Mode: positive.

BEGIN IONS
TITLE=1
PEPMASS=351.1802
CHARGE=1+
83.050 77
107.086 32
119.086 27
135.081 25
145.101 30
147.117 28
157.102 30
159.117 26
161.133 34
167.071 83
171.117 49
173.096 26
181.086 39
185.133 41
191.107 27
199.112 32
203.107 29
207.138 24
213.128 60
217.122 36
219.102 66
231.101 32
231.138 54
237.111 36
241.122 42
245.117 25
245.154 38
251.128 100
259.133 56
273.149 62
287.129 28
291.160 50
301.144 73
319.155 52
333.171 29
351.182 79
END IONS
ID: Composition C19H27O6+; not identified further. Estimated probability 0.97. Observed at 9.5 min.
Peak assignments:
- 83.050 C5H7O+
- 107.086 C8H11+
- 119.086 C9H11+
- 135.081 C9H11O+
- 145.101 C11H13+
- 147.117 C11H15+
- 157.102 C12H13+
- 159.117 C12H15+
- 161.133 C12H17+
- 167.071 C9H11O3+
- 171.117 C13H15+
- 173.096 C12H13O+
- 181.086 C10H13O3+
- 185.133 C14H17+
- 191.107 C12H15O2+
- 199.112 C14H15O+
- 203.107 C13H15O2+
- 207.138 C13H19O2+
- 213.128 C15H17O+
- 217.122 C14H17O2+
- 219.102 C13H15O3+
- 231.138 C15H19O2+
- 241.122 C16H17O2+
- 245.117 C15H17O3+
- 245.154 C16H21O2+
- 259.133 C16H19O3+ (loss of C3H8O3)
- 273.149 C17H21O3+ (loss of C2H6O3)
- 287.129 C17H19O4+ (loss of C2H8O2)
- 291.160 C17H23O4+ (loss of C2H4O2)
- 301.144 C18H21O4+ (loss of CH6O2)
- 319.155 C18H23O5+ (loss of CH4O)
- 333.171 C19H25O5+ (loss of H2O)
- 351.182 precursor

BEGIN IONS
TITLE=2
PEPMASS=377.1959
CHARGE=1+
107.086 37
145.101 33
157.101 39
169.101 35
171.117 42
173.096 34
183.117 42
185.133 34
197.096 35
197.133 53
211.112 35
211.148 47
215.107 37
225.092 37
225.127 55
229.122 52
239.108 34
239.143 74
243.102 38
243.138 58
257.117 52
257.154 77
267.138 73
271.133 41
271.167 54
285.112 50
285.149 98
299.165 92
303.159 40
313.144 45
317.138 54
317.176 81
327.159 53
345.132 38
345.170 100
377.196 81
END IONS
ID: Ion C21H29O6+, likely [M+H]+ of C21H28O6; structure open. Estimated probability 0.90. Observed at 9.7 min.
Peak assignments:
- 107.086 C8H11+
- 145.101 C11H13+
- 157.101 C12H13+
- 169.101 C13H13+
- 171.117 C13H15+
- 173.096 C12H13O+
- 183.117 C14H15+
- 185.133 C14H17+
- 197.096 C14H13O+
- 197.133 C15H17+
- 211.112 C15H15O+
- 215.107 C14H15O2+
- 225.127 C16H17O+
- 229.122 C15H17O2+
- 239.143 C17H19O+
- 243.102 C15H15O3+
- 243.138 C16H19O2+
- 257.154 C17H21O2+
- 267.138 C18H19O2+
- 271.133 C17H19O3+
- 285.149 C18H21O3+ (loss of C3H8O3)
- 299.165 C19H23O3+ (loss of C2H6O3)
- 303.159 C18H23O4+ (loss of C3H6O2)
- 313.144 C19H21O4+ (loss of C2H8O2)
- 317.176 C19H25O4+ (loss of C2H4O2)
- 327.159 C20H23O4+ (loss of CH6O2)
- 345.170 C20H25O5+ (loss of CH4O)
- 377.196 precursor

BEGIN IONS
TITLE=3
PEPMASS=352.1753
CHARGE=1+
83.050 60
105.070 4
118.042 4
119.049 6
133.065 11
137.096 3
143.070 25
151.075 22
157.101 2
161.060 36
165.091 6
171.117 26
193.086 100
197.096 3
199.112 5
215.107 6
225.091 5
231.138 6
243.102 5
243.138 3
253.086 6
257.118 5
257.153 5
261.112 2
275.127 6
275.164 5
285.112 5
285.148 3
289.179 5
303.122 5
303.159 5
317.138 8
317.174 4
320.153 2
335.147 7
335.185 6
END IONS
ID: Ion C18H26NO6+, likely [M+NH4]+ of C18H22O6; structure open. Estimated probability 0.89. Observed at 9.5 min.
Peak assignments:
- 83.050 C5H7O+
- 119.049 C8H7O+
- 133.065 C9H9O+
- 143.070 C7H11O3+
- 151.075 C9H11O2+
- 161.060 C10H9O2+
- 165.091 C10H13O2+
- 171.117 C13H15+
- 193.086 C11H13O3+
- 199.112 C14H15O+
- 215.107 C14H15O2+
- 225.091 C15H13O2+
- 231.138 C15H19O2+
- 243.102 C15H15O3+
- 253.086 C16H13O3+ (loss of C2H13NO3)
- 257.118 C16H17O3+ (loss of C2H9NO3)

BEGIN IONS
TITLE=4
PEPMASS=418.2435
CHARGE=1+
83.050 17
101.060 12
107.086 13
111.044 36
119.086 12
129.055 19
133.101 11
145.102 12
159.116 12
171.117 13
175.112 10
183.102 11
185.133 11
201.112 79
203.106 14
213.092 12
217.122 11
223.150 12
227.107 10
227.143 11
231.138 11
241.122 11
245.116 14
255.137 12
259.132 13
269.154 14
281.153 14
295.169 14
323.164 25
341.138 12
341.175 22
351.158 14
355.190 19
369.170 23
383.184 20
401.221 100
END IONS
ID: Composition C20H36NO8+; not identified further. A better scan would help confirm this. Observed at 9.7 min.

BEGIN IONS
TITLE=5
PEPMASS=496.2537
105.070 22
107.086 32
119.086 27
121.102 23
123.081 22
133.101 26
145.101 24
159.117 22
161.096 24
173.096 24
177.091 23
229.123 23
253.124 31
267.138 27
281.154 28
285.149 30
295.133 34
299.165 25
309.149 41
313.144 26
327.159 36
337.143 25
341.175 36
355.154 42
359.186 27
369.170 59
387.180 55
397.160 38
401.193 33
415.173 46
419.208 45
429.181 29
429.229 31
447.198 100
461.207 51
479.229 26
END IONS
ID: Composition C25H38NO9+; not identified further. A better scan would help confirm this. Observed at 9.8 min.

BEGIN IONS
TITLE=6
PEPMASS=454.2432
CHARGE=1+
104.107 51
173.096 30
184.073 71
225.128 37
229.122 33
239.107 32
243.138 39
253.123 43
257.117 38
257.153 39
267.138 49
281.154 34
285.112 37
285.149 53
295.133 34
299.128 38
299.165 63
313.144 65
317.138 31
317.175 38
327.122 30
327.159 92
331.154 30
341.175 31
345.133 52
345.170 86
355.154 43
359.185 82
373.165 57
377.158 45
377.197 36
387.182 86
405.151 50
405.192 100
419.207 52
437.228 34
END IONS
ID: Losses from the precursor: H2O + NH3 to 419.207. Small ions: 104.107 C5H14NO+. Observed at 9.4 min.

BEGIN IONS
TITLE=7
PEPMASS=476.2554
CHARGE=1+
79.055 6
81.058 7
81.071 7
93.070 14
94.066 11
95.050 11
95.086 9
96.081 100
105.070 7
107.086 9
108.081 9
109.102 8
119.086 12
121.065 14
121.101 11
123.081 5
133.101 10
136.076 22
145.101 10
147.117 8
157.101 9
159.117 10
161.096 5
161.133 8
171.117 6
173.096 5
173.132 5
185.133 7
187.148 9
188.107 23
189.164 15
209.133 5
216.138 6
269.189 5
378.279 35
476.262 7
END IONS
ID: Losses from the precursor: H3PO4 to 378.279. Small ions: 171.117 C13H15+, 161.133 C12H17+, 159.117 C12H15+, 157.101 C12H13+, 147.117 C11H15+, 145.101 C11H13+, 136.076 C8H10NO+, 133.101 C10H13+, 123.081 C8H11O+, 121.101 C9H13+, 121.065 C8H9O+, 119.086 C9H11+, 109.102 C8H13+, 108.081 C7H10N+, 107.086 C8H11+, 105.070 C8H9+, 96.081 C6H10N+, 95.086 C7H11+, 95.050 C6H7O+, 94.066 C6H8N+, 93.070 C7H9+, 81.071 C6H9+, 79.055 C6H7+. Tentative formulas, best first: C26H39NO5P+ 0.31. Observed at 9.5 min.

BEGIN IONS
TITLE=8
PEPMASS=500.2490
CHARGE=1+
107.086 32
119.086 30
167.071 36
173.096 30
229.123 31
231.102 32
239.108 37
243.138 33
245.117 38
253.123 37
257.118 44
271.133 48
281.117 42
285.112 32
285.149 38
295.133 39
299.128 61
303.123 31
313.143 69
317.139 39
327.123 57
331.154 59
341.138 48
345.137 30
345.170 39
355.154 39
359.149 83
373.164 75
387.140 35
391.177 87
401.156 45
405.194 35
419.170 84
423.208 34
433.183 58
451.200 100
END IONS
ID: Ion C24H38NO10+, likely [M+NH4]+ of C24H34O10; structure open. Observed at 9.4 min.

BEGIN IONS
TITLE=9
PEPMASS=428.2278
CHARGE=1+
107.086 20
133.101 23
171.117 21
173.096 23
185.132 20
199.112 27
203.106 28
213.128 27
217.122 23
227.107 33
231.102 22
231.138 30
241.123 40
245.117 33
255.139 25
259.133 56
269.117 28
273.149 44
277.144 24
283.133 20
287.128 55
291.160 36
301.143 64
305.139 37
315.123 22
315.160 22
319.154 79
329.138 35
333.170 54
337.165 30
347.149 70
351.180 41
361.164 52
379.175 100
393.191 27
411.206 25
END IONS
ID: Ion C21H34NO8+, likely [M+NH4]+ of C21H30O8; structure open. Estimated probability 0.96. Observed at 9.5 min.
Peak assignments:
- 107.086 C8H11+
- 133.101 C10H13+
- 171.117 C13H15+
- 173.096 C12H13O+
- 199.112 C14H15O+
- 203.106 C13H15O2+
- 213.128 C15H17O+
- 227.107 C15H15O2+
- 231.102 C14H15O3+
- 277.144 C16H21O4+
- 283.133 C18H19O3+
- 291.160 C17H23O4+
- 301.143 C18H21O4+
- 315.123 C18H19O5+
- 315.160 C19H23O4+
- 319.154 C18H23O5+
- 333.170 C19H25O5+ (loss of C2H9NO3)
- 337.165 C18H25O6+ (loss of C3H9NO2)
- 351.180 C19H27O6+ (loss of C2H7NO2)
- 393.191 C21H29O7+ (loss of H2O + NH3)

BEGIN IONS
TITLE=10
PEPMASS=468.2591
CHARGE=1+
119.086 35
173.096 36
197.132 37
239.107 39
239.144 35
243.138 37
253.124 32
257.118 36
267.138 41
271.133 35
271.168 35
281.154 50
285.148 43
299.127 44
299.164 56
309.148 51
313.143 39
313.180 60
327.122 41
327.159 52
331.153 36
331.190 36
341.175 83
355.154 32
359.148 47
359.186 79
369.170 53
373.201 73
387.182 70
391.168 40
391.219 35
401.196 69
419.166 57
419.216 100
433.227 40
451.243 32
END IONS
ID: Ion C24H38NO8+, likely [M+NH4]+ of C24H34O8; structure open. Observed at 9.8 min.

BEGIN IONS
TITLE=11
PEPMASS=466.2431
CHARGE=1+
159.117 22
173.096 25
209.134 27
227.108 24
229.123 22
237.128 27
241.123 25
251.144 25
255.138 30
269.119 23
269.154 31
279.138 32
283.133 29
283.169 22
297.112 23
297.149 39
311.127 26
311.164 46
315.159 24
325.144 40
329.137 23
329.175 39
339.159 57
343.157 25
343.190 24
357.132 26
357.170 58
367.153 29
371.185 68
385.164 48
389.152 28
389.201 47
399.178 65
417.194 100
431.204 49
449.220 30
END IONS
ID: Ion C24H36NO8+, likely [M+NH4]+ of C24H32O8; structure open. Observed at 9.5 min.

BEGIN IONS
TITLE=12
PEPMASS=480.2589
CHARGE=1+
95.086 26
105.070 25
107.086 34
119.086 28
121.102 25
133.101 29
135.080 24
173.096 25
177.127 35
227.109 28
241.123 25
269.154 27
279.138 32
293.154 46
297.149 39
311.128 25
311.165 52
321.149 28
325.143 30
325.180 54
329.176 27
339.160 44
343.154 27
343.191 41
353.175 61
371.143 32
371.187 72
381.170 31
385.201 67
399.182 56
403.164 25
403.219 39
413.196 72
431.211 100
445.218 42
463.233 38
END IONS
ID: Ion C25H38NO8+, likely [M+NH4]+ of C25H34O8; structure open. Observed at 9.8 min.

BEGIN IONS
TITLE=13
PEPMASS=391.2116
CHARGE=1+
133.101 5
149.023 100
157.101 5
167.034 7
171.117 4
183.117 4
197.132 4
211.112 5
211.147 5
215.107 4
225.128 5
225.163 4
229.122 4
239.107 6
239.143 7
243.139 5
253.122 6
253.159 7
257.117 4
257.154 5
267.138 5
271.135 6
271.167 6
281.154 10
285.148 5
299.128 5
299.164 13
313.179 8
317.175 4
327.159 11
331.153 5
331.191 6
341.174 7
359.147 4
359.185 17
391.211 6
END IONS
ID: Ion C22H31O6+, likely [M+H]+ of C22H30O6; structure open. Estimated probability 0.85. Observed at 9.8 min.
Peak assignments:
- 133.101 C10H13+
- 149.023 C8H5O3+
- 157.101 C12H13+
- 167.034 C8H7O4+
- 171.117 C13H15+
- 197.132 C15H17+
- 211.112 C15H15O+
- 225.128 C16H17O+
- 229.122 C15H17O2+
- 239.143 C17H19O+
- 243.139 C16H19O2+
- 253.159 C18H21O+
- 257.154 C17H21O2+
- 271.135 C17H19O3+
- 285.148 C18H21O3+
- 331.191 C20H27O4+ (loss of C2H4O2)
- 391.211 precursor

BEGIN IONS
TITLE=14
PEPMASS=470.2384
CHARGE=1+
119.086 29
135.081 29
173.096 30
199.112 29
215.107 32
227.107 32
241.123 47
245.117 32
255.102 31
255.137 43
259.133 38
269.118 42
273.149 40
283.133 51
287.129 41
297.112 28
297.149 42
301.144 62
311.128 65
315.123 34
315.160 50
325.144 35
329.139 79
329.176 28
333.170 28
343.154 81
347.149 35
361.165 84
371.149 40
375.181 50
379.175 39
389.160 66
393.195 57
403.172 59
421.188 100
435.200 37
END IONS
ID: Ion C23H36NO9+, likely [M+NH4]+ of C23H32O9; structure open. Observed at 9.4 min.

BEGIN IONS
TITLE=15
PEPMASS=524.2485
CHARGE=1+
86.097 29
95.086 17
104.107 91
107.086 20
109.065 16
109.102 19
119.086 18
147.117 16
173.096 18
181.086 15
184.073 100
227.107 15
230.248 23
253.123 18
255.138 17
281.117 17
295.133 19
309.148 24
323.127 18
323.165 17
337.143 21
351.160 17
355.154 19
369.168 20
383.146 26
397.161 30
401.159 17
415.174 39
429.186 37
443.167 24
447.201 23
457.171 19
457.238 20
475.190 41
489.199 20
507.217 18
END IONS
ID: Small ions: 147.117 C11H15+, 119.086 C9H11+, 109.102 C8H13+, 109.065 C7H9O+, 107.086 C8H11+, 104.107 C5H14NO+, 95.086 C7H11+, 86.097 C5H12N+. Observed at 9.4 min.

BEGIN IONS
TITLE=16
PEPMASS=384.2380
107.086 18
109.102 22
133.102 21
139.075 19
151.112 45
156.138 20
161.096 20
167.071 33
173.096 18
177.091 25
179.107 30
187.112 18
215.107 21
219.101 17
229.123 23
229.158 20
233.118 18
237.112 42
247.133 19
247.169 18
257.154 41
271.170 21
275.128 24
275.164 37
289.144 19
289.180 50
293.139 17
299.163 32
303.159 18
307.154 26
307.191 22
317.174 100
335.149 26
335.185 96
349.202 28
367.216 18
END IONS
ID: Composition C20H34NO6+; not identified further. Estimated probability 1.00. Observed at 9.8 min.
Peak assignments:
- 107.086 C8H11+
- 109.102 C8H13+
- 133.102 C10H13+
- 139.075 C8H11O2+
- 151.112 C10H15O+
- 156.138 C9H18NO+
- 161.096 C11H13O+
- 167.071 C9H11O3+
- 173.096 C12H13O+
- 177.091 C11H13O2+
- 179.107 C11H15O2+
- 187.112 C13H15O+
- 257.154 C17H21O2+
- 271.170 C18H23O2+
- 289.144 C17H21O4+ (loss of C3H13NO2)
- 307.154 C17H23O5+ (loss of C3H11NO)
- 307.191 C18H27O4+ (loss of C2H7NO2)
- 335.185 C19H27O5+ (loss of CH7NO)
- 349.202 C20H29O5+ (loss of H2O + NH3)

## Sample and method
Source given for the study: environmental samples
MS platform: Q Exactive
Setting: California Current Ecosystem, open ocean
Extract: solid-phase extraction, PPL cartridge
Material: seawater dissolved organic matter
Study: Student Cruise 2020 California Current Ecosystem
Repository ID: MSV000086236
